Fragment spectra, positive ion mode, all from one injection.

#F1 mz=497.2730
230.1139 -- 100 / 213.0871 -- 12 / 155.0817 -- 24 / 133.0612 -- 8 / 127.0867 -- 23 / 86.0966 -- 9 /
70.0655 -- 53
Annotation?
Tentatively CCC(C)C(NC(=O)C1CCCN1C(=O)CN)C(=O)N1CCCC1C(=O)NC(CC(N)=O)C(=O)O or a related isomer (C22H36N6O7, [M+H]+). Likely class: Polypeptides. RT 1.6 min.
Structure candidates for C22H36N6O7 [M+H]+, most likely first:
- CCC(C)C(NC(=O)C1CCCN1C(=O)CN)C(=O)N1CCCC1C(=O)NC(CC(N)=O)C(=O)O 20%
- CC(C)CC(NC(=O)C1CCCN1C(=O)CN)C(=O)N1CCCC1C(=O)NC(CC(N)=O)C(=O)O (in silico) 6%
- none of these 74%
Peaks:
- 70.0655: C4H8N+
- 86.0966: C5H12N+
- 127.0867: C6H11N2O+
- 133.0612: C4H9N2O3+
- 155.0817: C7H11N2O2+
- 213.0871: C9H13N2O4+
- 230.1139: C9H16N3O4+

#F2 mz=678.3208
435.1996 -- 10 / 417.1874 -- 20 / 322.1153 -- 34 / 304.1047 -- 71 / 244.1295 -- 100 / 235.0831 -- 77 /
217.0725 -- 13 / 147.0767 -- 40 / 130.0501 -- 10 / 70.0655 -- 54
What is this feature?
Ion formula probably C29H44N9O10+. Likely class: Polypeptides. RT 1.4 min.
Peaks:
- 70.0655: C4H8N+
- 130.0501: C5H8NO3+
- 147.0767: C5H11N2O3+
- 217.0725: C10H9N4O2+
- 235.0831: C10H11N4O3+
- 244.1295: C10H18N3O4+
- 435.1996: C19H27N6O6+

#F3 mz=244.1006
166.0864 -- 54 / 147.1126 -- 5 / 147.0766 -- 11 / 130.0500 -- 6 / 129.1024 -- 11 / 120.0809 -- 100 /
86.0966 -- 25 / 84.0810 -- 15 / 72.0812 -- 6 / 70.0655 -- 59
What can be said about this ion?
Formula candidates: C11H18NO3S+, score 0.71. If right, neutral C11H17NO3S, [M+H]+. If C11H18NO3S+: peaks explained: 166.0864 C9H12NO2+, 130.0500 C5H8NO3+, 120.0809 C8H10N+, 86.0966 C5H12N+, 84.0810 C5H10N+, 72.0812 C4H10N+, 70.0655 C4H8N+. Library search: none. RT 1.1 min.

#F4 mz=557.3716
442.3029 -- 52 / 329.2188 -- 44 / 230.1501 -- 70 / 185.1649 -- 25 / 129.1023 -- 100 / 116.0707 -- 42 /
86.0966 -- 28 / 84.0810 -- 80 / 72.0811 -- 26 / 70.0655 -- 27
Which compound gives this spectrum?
Low-mass fragments fit 129.1023 C6H13N2O+, 116.0707 C5H10NO2+, 86.0966 C5H12N+, 84.0810 C5H10N+, 72.0811 C4H10N+, 70.0655 C4H8N+. Possible markers: 86.0966 (leucine or isoleucine immonium), 84.0810 (lysine or pipecolate immonium), 70.0655 (proline immonium). No confident formula. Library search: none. RT 1.4 min.

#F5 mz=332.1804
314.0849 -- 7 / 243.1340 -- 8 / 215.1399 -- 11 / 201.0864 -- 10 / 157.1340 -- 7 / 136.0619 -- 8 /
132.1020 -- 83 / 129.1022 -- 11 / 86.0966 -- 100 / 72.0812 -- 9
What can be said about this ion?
Tentatively Ala-Glu-Ile, CCC(C)C(NC(=O)C(CCC(=O)O)NC(=O)C(C)N)C(=O)O or a related isomer (C14H25N3O6, [M+H]+). RT 0.7 min.
Structure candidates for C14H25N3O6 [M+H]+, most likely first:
- Glu-Ala-Ile, CCC(C)C(NC(=O)C(C)NC(=O)C(N)CCC(=O)O)C(=O)O 6%
- Ala-Glu-Ile, CCC(C)C(NC(=O)C(CCC(=O)O)NC(=O)C(C)N)C(=O)O 5%
- none of these 89%
Peaks:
- 72.0812: C4H10N+
- 86.0966: C5H12N+
- 129.1022: C6H13N2O+
- 132.1020: C6H14NO2+
- 157.1340: C8H17N2O+
- 201.0864: C8H13N2O4+
- 215.1399: C10H19N2O3+
- 243.1340: C11H19N2O4+

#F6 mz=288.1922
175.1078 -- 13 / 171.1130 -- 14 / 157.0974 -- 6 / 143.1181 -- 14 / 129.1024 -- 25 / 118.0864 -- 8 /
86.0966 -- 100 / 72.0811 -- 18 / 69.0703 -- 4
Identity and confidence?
Tentatively Ile-Gly-Val, CCC(C)C(N)C(=O)NCC(=O)NC(C(=O)O)C(C)C or a related isomer (C13H25N3O4, [M+H]+). Likely class: Polypeptides. RT 1.5 min.
Structure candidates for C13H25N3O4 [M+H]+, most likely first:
- Ile-Gly-Val, CCC(C)C(N)C(=O)NCC(=O)NC(C(=O)O)C(C)C 57%
- Leu-Gly-Val, CC(C)CC(N)C(=O)NCC(=O)NC(C(=O)O)C(C)C 6%
- none of these 37%
Peaks:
- 69.0703: C5H9+
- 72.0811: C4H10N+
- 86.0966: C5H12N+
- 118.0864: C5H12NO2+
- 129.1024: C6H13N2O+
- 143.1181: C7H15N2O+
- 157.0974: C7H13N2O2+
- 171.1130: C8H15N2O2+
- 175.1078: C7H15N2O3+

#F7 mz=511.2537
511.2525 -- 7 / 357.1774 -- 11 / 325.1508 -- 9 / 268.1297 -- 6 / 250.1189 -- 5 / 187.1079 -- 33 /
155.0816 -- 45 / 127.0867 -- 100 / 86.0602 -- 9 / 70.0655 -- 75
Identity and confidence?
Tentatively CC(NC(=O)C1CCCN1C(=O)CNC(=O)C1CC(O)CN1C(=O)C1CCCN1C(=O)CN)C(=O)O or a related isomer (C22H34N6O8, [M+H]+). Likely class: Polypeptides. RT 0.9 min.
Structure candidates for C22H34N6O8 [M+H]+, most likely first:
- CC(NC(=O)C1CCCN1C(=O)CNC(=O)C1CC(O)CN1C(=O)C1CCCN1C(=O)CN)C(=O)O 65%
- none of these 35%
Peaks:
- 70.0655: C4H8N+
- 86.0602: C4H8NO+
- 127.0867: C6H11N2O+
- 155.0816: C7H11N2O2+
- 187.1079: C8H15N2O3+
- 250.1189: C12H16N3O3+
- 268.1297: C12H18N3O4+
- 325.1508: C14H21N4O5+
- 357.1774: C15H25N4O6+
- 511.2525: C22H35N6O8+ precursor

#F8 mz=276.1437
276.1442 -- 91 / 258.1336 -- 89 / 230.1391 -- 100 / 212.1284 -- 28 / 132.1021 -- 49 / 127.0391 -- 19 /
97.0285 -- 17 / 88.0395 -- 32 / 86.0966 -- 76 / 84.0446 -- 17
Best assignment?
Ion formula probably C11H19N5NaO2+. Likely class: Carboxylic acids and derivatives. Another ion of the same compound would help confirm this. RT 0.7 min.
Peaks:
- 84.0446: C4H6NO+
- 86.0966: C5H12N+
- 88.0395: C3H6NO2+
- 97.0285: C5H5O2+
- 127.0391: C7H6NNa+•
- 132.1021: C6H14NO2+
- 258.1336: C11H17N5NaO+
- 276.1442: C11H19N5NaO2+ precursor

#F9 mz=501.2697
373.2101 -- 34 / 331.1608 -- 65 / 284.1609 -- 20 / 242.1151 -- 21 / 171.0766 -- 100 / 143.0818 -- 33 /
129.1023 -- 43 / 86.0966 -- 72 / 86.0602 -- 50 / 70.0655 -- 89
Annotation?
Ion formula probably C21H37N6O8+. A better scan would help confirm this. RT 1.3 min.
Peaks:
- 70.0655: C4H8N+
- 86.0602: C4H8NO+
- 86.0966: C5H12N+
- 129.1023: C6H13N2O+
- 143.0818: C6H11N2O2+
- 171.0766: C7H11N2O3+
- 242.1151: C12H18O5+•
- 284.1609: C13H22N3O4+
- 331.1608: C13H23N4O6+

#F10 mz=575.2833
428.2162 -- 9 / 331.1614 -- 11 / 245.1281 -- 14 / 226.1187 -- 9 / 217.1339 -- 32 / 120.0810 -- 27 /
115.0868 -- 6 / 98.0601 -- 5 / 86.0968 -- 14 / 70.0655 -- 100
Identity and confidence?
[M+H]+ of C27H38N6O8; probably NC(=O)CCC(NC(=O)C1CCCN1C(=O)C1CCCN1C(=O)C(N)Cc1ccccc1)C(=O)NC(CO)C(=O)O or a near isomer. Likely class: Polypeptides. RT 1.6 min.
Structure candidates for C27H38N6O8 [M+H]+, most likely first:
- NC(=O)CCC(NC(=O)C1CCCN1C(=O)C1CCCN1C(=O)C(N)Cc1ccccc1)C(=O)NC(CO)C(=O)O 73%
- none of these 27%
Peaks:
- 70.0655: C4H8N+
- 86.0968: C5H12N+
- 98.0601: C5H8NO+
- 115.0868: C5H11N2O+
- 120.0810: C8H10N+
- 217.1339: C13H17N2O+
- 226.1187: C10H16N3O3+
- 245.1281: C14H17N2O2+
- 331.1614: C13H23N4O6+

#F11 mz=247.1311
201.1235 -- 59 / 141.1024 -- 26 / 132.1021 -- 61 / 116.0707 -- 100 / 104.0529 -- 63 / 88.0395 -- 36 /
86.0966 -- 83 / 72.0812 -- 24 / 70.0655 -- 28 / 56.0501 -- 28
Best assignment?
Low-mass fragments fit 141.1024 C7H13N2O+, 86.0966 C5H12N+, 72.0812 C4H10N+, 70.0655 C4H8N+, 56.0501 C3H6N+. Possible markers: 86.0966 (leucine or isoleucine immonium), 70.0655 (proline immonium). No confident formula. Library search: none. RT 0.9 min.

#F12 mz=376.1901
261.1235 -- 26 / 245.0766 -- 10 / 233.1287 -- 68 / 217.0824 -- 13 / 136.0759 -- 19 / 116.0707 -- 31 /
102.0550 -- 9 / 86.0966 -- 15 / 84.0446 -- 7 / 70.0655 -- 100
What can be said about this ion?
Likely formula C16H29N3O5S ([M+H]+, ion C16H30N3O5S+). RT 1.4 min.
Peaks:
- 70.0655: C4H8N+
- 84.0446: C4H6NO+
- 86.0966: C5H12N+
- 102.0550: C4H8NO2+
- 116.0707: C5H10NO2+
- 136.0759: C8H10NO+
- 217.0824: C8H13N2O5+
- 233.1287: C13H17N2O2+
- 261.1235: C14H17N2O3+

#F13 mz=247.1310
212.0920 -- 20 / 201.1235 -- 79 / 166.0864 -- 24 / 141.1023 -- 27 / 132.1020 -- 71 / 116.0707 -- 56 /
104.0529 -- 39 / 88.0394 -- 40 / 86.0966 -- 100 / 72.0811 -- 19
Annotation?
Low-mass fragments fit 141.1023 C7H13N2O+, 132.1020 C6H14NO2+, 88.0394 C3H6NO2+, 86.0966 C5H12N+, 72.0811 C4H10N+. Possible markers: 86.0966 (leucine or isoleucine immonium). No confident formula. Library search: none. RT 1.0 min.

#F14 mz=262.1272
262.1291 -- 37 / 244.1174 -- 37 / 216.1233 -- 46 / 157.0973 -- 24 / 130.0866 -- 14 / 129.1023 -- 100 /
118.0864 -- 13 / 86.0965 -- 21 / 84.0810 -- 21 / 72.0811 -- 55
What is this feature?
Losses from the precursor: H2O to 244.1174. Low-mass fragments fit 157.0973 C7H13N2O2+, 130.0866 C6H12NO2+, 129.1023 C6H13N2O+, 118.0864 C5H12NO2+, 86.0965 C5H12N+, 84.0810 C5H10N+, 72.0811 C4H10N+. Possible markers: 86.0965 (leucine or isoleucine immonium), 84.0810 (lysine or pipecolate immonium). No confident formula. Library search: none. RT 0.8 min.

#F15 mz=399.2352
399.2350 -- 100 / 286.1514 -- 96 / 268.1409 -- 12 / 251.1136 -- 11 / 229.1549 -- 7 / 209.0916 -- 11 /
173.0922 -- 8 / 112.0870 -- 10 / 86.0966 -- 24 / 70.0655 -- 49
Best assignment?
Likely magnesium adduct ion: MgC18H35N2O6+. RT 1.6 min.

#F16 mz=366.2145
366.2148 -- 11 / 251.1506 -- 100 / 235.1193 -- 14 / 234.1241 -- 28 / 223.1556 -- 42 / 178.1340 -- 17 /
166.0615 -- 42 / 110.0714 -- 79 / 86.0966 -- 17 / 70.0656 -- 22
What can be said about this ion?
Tentatively CC(C)CC(N)C(=O)NC(Cc1cnc[nH]1)C(=O)N1CCCC1C(=O)O or a related isomer (C17H27N5O4, [M+H]+). RT 0.7 min.
Structure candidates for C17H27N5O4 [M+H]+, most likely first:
- CC(C)CC(N)C(=O)NC(Cc1cnc[nH]1)C(=O)N1CCCC1C(=O)O 39%
- CCC(C)C(N)C(=O)NC(Cc1cnc[nH]1)C(=O)N1CCCC1C(=O)O 17%
- none of these 44%
Peaks:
- 70.0656: C4H8N+
- 86.0966: C5H12N+
- 110.0714: C5H8N3+
- 166.0615: C7H8N3O2+
- 178.1340: C10H16N3+
- 223.1556: C11H19N4O+
- 234.1241: C12H16N3O2+
- 235.1193: C11H15N4O2+
- 251.1506: C12H19N4O2+
- 366.2148: C17H28N5O4+ precursor

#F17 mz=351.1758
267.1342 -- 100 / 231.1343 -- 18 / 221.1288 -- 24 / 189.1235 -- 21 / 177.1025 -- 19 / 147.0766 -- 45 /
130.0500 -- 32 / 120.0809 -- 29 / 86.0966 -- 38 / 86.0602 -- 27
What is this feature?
Ion formula probably C14H27N2O8+. RT 1.0 min.
Peaks:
- 86.0602: C4H8NO+
- 86.0966: C5H12N+
- 120.0809: C8H10N+
- 130.0500: C5H8NO3+
- 147.0766: C5H11N2O3+
- 177.1025: C10H13N2O+
- 189.1235: C8H17N2O3+
- 221.1288: C12H17N2O2+
- 231.1343: C10H19N2O4+
- 267.1342: C13H19N2O4+

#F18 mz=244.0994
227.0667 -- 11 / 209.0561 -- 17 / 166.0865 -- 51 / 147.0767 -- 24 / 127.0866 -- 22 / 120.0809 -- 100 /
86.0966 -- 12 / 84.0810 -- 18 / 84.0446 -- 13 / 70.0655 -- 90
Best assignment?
Low-mass fragments fit 120.0809 C8H10N+, 86.0966 C5H12N+, 84.0810 C5H10N+, 84.0446 C4H6NO+, 70.0655 C4H8N+. Possible markers: 120.0809 (phenylalanine immonium), 84.0810 (lysine or pipecolate immonium), 70.0655 (proline immonium). No confident formula. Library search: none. RT 0.8 min.

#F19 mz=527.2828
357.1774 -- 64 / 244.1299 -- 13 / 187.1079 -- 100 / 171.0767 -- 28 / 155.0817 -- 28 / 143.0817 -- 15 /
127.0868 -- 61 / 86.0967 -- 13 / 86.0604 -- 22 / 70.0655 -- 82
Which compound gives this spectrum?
Likely formula C23H38N6O8 ([M+H]+, ion C23H39N6O8+). RT 1.6 min.
Peaks:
- 70.0655: C4H8N+
- 86.0604: C4H8NO+
- 86.0967: C5H12N+
- 127.0868: C6H11N2O+
- 143.0817: C6H11N2O2+
- 155.0817: C7H11N2O2+
- 171.0767: C7H11N2O3+
- 187.1079: C8H15N2O3+
- 244.1299: C10H18N3O4+
- 357.1774: C15H25N4O6+

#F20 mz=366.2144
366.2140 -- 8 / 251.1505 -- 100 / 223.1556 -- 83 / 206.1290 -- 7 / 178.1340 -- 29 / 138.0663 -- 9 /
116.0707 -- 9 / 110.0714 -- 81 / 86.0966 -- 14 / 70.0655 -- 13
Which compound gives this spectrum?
Likely formula C17H27N5O4 ([M+H]+, ion C17H28N5O4+). Likely class: Carboxylic acids and derivatives. RT 1.2 min.
Structure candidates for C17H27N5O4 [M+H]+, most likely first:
- CCC(C)C(NC(=O)C(N)Cc1cnc[nH]1)C(=O)N1CCCC1C(=O)O 17%
- CC(C)CC(NC(=O)C(N)Cc1cnc[nH]1)C(=O)N1CCCC1C(=O)O 16%
- none of these 67%
Peaks:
- 70.0655: C4H8N+
- 86.0966: C5H12N+
- 110.0714: C5H8N3+
- 116.0707: C5H10NO2+
- 138.0663: C6H8N3O+
- 178.1340: C10H16N3+
- 206.1290: C11H16N3O+
- 223.1556: C11H19N4O+
- 251.1505: C12H19N4O2+
- 366.2140: C17H28N5O4+ precursor

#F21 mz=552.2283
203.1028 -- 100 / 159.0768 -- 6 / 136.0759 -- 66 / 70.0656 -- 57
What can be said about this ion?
Tentatively CC(NC(=O)C(N)CC(=O)O)C(=O)NC(Cc1ccc(O)cc1)C(=O)N1CCCC1C(=O)NC(CO)C(=O)O or a related isomer (C24H33N5O10, [M+H]+). Likely class: Polypeptides. RT 1.4 min.
Structure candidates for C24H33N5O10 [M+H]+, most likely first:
- CC(NC(=O)C(N)CC(=O)O)C(=O)NC(Cc1ccc(O)cc1)C(=O)N1CCCC1C(=O)NC(CO)C(=O)O 24%
- NCC(=O)NC(CCC(=O)O)C(=O)NC(Cc1ccc(O)cc1)C(=O)N1CCCC1C(=O)NC(CO)C(=O)O (in silico) 3%
- none of these 73%
Peaks:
- 70.0656: C4H8N+
- 136.0759: C8H10NO+
- 159.0768: C6H11N2O3+
- 203.1028: C8H15N2O4+

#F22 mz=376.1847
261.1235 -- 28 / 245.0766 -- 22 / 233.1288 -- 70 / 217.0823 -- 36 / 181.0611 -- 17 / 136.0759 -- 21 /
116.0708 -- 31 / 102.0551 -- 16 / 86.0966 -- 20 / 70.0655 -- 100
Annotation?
Ion formula probably C17H27N3NaO5+. Another ion of the same compound would help confirm this. RT 1.4 min.
Peaks:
- 70.0655: C4H8N+
- 86.0966: C5H12N+
- 102.0551: C4H8NO2+
- 116.0708: C5H10NO2+
- 136.0759: C8H10NO+
- 181.0611: C8H9N2O3+
- 217.0823: C8H13N2O5+
- 233.1288: C13H17N2O2+
- 245.0766: C10H12N3NaO3+•
- 261.1235: C14H17N2O3+

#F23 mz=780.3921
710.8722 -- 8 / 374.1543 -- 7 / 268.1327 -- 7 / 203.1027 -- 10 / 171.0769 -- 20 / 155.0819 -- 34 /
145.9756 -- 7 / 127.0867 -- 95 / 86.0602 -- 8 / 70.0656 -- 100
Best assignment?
Ion formula probably C34H54N9O12+. Likely class: Polypeptides. RT 1.6 min.
Peaks:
- 70.0656: C4H8N+
- 86.0602: C4H8NO+
- 127.0867: C6H11N2O+
- 155.0819: C7H11N2O2+
- 171.0769: C7H11N2O3+
- 203.1027: C8H15N2O4+
- 268.1327: C17H18NO2+

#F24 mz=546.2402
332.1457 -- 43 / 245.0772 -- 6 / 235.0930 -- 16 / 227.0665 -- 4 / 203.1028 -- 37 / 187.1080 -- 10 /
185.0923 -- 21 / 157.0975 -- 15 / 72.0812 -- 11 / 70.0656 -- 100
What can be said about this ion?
Ion formula probably C22H36N5O11+. This spectrum alone may not be enough to confirm it. RT 1.1 min.
Structure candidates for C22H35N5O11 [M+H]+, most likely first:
- CC(C)C(NC(=O)C(N)CC(=O)O)C(=O)N1CCCC1C(=O)NC(CO)C(=O)NC(CCC(=O)O)C(=O)O (in silico) 15%
- none of these 85%
Peaks:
- 70.0656: C4H8N+
- 72.0812: C4H10N+
- 157.0975: C7H13N2O2+
- 185.0923: C8H13N2O3+
- 187.1080: C8H15N2O3+
- 203.1028: C8H15N2O4+
- 227.0665: C9H11N2O5+
- 235.0930: C8H15N2O6+
- 245.0772: C9H13N2O6+
- 332.1457: C13H22N3O7+

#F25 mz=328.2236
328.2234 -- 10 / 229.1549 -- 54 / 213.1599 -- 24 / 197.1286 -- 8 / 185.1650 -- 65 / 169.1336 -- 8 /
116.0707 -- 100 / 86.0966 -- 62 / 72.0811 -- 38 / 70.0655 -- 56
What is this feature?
Tentatively Leu-Val-Pro, CC(C)CC(N)C(=O)NC(C(=O)N1CCCC1C(=O)O)C(C)C or a related isomer (C16H29N3O4, [M+H]+). Likely class: Carboxylic acids and derivatives. RT 1.5 min.
Structure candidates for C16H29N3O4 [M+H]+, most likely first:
- Ile-Val-Pro, CCC(C)C(N)C(=O)NC(C(=O)N1CCCC1C(=O)O)C(C)C 14%
- Leu-Val-Pro, CC(C)CC(N)C(=O)NC(C(=O)N1CCCC1C(=O)O)C(C)C 6%
- Val-Ile-Pro, CCC(C)C(NC(=O)C(N)C(C)C)C(=O)N1CCCC1C(=O)O 6%
- none of these 74%
Peaks:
- 70.0655: C4H8N+
- 72.0811: C4H10N+
- 86.0966: C5H12N+
- 116.0707: C5H10NO2+
- 169.1336: C9H17N2O+
- 185.1650: C10H21N2O+
- 197.1286: C10H17N2O2+
- 213.1599: C11H21N2O2+
- 229.1549: C11H21N2O3+
- 328.2234: C16H30N3O4+ precursor

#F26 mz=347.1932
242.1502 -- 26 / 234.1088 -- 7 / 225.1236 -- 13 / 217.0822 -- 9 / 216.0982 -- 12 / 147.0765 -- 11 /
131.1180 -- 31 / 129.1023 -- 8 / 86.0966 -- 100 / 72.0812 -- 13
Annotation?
Tentatively Ile-Gln-Ser, CCC(C)C(N)C(=O)NC(CCC(N)=O)C(=O)NC(CO)C(=O)O or a related isomer (C14H26N4O6, [M+H]+). Likely class: Polypeptides. RT 0.8 min.
Structure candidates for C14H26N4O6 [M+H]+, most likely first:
- Ile-Gln-Ser, CCC(C)C(N)C(=O)NC(CCC(N)=O)C(=O)NC(CO)C(=O)O 20%
- Leu-Gln-Ser, CC(C)CC(N)C(=O)NC(CCC(N)=O)C(=O)NC(CO)C(=O)O 12%
- none of these 68%
Peaks:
- 72.0812: C4H10N+
- 86.0966: C5H12N+
- 129.1023: C6H13N2O+
- 131.1180: C6H15N2O+
- 147.0765: C5H11N2O3+
- 216.0982: C8H14N3O4+
- 217.0822: C8H13N2O5+
- 225.1236: C11H17N2O3+
- 234.1088: C8H16N3O5+
- 242.1502: C11H20N3O3+

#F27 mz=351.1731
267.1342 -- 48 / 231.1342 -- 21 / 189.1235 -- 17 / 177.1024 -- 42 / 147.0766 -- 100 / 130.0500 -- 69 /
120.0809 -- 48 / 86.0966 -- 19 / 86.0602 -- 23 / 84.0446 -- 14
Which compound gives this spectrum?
Low-mass fragments fit 147.0766 C5H11N2O3+, 130.0500 C5H8NO3+, 120.0809 C8H10N+, 86.0966 C5H12N+, 86.0602 C4H8NO+, 84.0446 C4H6NO+. Possible markers: 120.0809 (phenylalanine immonium), 86.0966 (leucine or isoleucine immonium). No confident formula. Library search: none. RT 1.1 min.

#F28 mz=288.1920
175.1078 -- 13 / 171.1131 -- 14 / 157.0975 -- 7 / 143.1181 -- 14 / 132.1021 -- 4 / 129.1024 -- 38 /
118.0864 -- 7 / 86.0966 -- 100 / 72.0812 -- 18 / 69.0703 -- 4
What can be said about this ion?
Tentatively Ile-Gly-Val, CCC(C)C(N)C(=O)NCC(=O)NC(C(=O)O)C(C)C or a related isomer (C13H25N3O4, [M+H]+). Likely class: Polypeptides. RT 1.4 min.
Structure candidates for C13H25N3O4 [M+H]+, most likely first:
- Ile-Gly-Val, CCC(C)C(N)C(=O)NCC(=O)NC(C(=O)O)C(C)C 57%
- Leu-Gly-Val, CC(C)CC(N)C(=O)NCC(=O)NC(C(=O)O)C(C)C 6%
- none of these 37%
Peaks:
- 69.0703: C5H9+
- 72.0812: C4H10N+
- 86.0966: C5H12N+
- 118.0864: C5H12NO2+
- 129.1024: C6H13N2O+
- 132.1021: C6H14NO2+
- 143.1181: C7H15N2O+
- 157.0975: C7H13N2O2+
- 171.1131: C8H15N2O2+
- 175.1078: C7H15N2O3+

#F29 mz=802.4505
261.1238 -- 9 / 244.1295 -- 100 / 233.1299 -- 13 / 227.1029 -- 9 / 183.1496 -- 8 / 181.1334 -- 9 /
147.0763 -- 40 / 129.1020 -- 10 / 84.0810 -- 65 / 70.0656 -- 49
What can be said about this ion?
[M+H]+ of C38H59N9O10; probably CC(NC(=O)C(N)CCCCN)C(=O)NC(C(=O)N1CCCC1C(=O)NC(Cc1ccc(O)cc1)C(=O)N1CCCC1C(=O)NC(CCC(N)=O)C(=O)O)C(C)C or a near isomer. Likely class: Carboxylic acids and derivatives. RT 1.6 min.
Structure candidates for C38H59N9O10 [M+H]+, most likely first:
- CC(NC(=O)C(N)CCCCN)C(=O)NC(C(=O)N1CCCC1C(=O)NC(Cc1ccc(O)cc1)C(=O)N1CCCC1C(=O)NC(CCC(N)=O)C(=O)O)C(C)C 71%
- none of these 29%
Peaks:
- 70.0656: C4H8N+
- 84.0810: C5H10N+
- 129.1020: C6H13N2O+
- 147.0763: C5H11N2O3+
- 181.1334: C10H17N2O+
- 183.1496: C10H19N2O+
- 227.1029: C10H15N2O4+
- 244.1295: C10H18N3O4+
- 261.1238: C14H17N2O3+

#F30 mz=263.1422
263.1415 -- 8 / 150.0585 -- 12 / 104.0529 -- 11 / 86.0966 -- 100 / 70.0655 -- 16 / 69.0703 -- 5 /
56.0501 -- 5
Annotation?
Likely formula C11H22N2O3S ([M+H]+, ion C11H23N2O3S+). Likely class: Carboxylic acids and derivatives. RT 1.2 min.
Structure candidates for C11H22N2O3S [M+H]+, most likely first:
- Leu-met, CSCCC(NC(=O)C(N)CC(C)C)C(=O)O 17%
- H-Ile-Met-OH, CCC(C)C(N)C(=O)NC(CCSC)C(=O)O 7%
- none of these 76%
Peaks:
- 56.0501: C3H6N+
- 69.0703: C5H9+
- 70.0655: C4H8N+
- 86.0966: C5H12N+
- 104.0529: C4H10NS+
- 150.0585: C5H12NO2S+
- 263.1415: C11H23N2O3S+ precursor

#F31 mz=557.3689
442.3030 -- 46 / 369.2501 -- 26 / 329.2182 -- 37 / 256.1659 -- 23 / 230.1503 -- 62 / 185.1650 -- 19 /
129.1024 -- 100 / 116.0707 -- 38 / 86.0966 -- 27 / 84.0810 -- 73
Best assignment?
Tentatively CCC(C)C(NC(=O)C(NC(=O)C(CCCCN)NC(=O)C(N)C(C)O)C(C)C)C(=O)N1CCCC1C(=O)O or a related isomer (C26H48N6O7, [M+H]+). RT 1.4 min.
Structure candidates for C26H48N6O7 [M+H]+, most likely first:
- CCC(C)C(NC(=O)C(NC(=O)C(CCCCN)NC(=O)C(N)C(C)O)C(C)C)C(=O)N1CCCC1C(=O)O 14%
- none of these 86%
Peaks:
- 84.0810: C5H10N+
- 86.0966: C5H12N+
- 116.0707: C5H10NO2+
- 129.1024: C6H13N2O+
- 185.1650: C10H21N2O+
- 230.1503: C10H20N3O3+
- 256.1659: C12H22N3O3+
- 329.2182: C15H29N4O4+
- 369.2501: C18H33N4O4+
- 442.3030: C21H40N5O5+

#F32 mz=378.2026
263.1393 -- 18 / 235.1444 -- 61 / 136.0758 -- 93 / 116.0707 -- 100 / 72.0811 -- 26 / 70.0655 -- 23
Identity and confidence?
Tentatively Tyr-Val-Pro, CC(C)C(NC(=O)C(N)Cc1ccc(O)cc1)C(=O)N1CCCC1C(=O)O or a related isomer (C19H27N3O5, [M+H]+). Likely class: Carboxylic acids and derivatives. RT 1.5 min.
Structure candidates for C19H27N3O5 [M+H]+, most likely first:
- Val-Tyr-Pro, CC(C)C(N)C(=O)NC(Cc1ccc(O)cc1)C(=O)N1CCCC1C(=O)O 27%
- Tyr-Val-Pro, CC(C)C(NC(=O)C(N)Cc1ccc(O)cc1)C(=O)N1CCCC1C(=O)O 20%
- none of these 53%
Peaks:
- 70.0655: C4H8N+
- 72.0811: C4H10N+
- 116.0707: C5H10NO2+
- 136.0758: C8H10NO+
- 235.1444: C13H19N2O2+
- 263.1393: C14H19N2O3+

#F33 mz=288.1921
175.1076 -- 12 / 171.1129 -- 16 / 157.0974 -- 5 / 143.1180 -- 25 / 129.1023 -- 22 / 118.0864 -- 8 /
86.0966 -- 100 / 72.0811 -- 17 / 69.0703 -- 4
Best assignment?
Tentatively Ile-Gly-Val, CCC(C)C(N)C(=O)NCC(=O)NC(C(=O)O)C(C)C or a related isomer (C13H25N3O4, [M+H]+). Likely class: Polypeptides. RT 1.6 min.
Structure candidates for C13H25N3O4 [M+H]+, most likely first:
- Ile-Gly-Val, CCC(C)C(N)C(=O)NCC(=O)NC(C(=O)O)C(C)C 57%
- Leu-Gly-Val, CC(C)CC(N)C(=O)NCC(=O)NC(C(=O)O)C(C)C 6%
- none of these 37%
Peaks:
- 69.0703: C5H9+
- 72.0811: C4H10N+
- 86.0966: C5H12N+
- 118.0864: C5H12NO2+
- 129.1023: C6H13N2O+
- 143.1180: C7H15N2O+
- 157.0974: C7H13N2O2+
- 171.1129: C8H15N2O2+
- 175.1076: C7H15N2O3+

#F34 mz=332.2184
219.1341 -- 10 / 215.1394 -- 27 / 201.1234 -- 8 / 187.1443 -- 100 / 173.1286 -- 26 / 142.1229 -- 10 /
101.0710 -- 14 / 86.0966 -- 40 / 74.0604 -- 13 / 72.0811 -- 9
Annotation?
Likely formula C15H29N3O5 ([M+H]+, ion C15H30N3O5+). RT 1.5 min.
Structure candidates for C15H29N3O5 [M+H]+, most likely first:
- Thr-Val-Leu, CC(C)CC(NC(=O)C(NC(=O)C(N)C(C)O)C(C)C)C(=O)O 20%
- Thr-Val-Ile, CCC(C)C(NC(=O)C(NC(=O)C(N)C(C)O)C(C)C)C(=O)O 14%
- none of these 66%
Peaks:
- 72.0811: C4H10N+
- 74.0604: C3H8NO+
- 86.0966: C5H12N+
- 101.0710: C4H9N2O+
- 142.1229: C8H16NO+
- 173.1286: C8H17N2O2+
- 187.1443: C9H19N2O2+
- 201.1234: C9H17N2O3+
- 215.1394: C10H19N2O3+
- 219.1341: C9H19N2O4+

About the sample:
Organism: Bacteroides thetaiotaomicron
Instrument: Q Exactive
Study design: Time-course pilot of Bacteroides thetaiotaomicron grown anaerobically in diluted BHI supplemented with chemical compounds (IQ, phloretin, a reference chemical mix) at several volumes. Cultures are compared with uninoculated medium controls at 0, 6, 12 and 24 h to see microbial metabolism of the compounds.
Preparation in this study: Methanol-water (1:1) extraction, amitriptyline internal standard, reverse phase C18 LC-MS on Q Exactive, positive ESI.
Time: 6 h
Strain: VPI-5482
Setting: anaerobic
Treatment: phloretin
Extract: methanol-water (1:1)
Method: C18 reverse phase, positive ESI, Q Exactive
Dose: 10 uL
Material: culture supernatant
Medium: diluted BHI
Data set: Bacteroides thetaiotaomicron
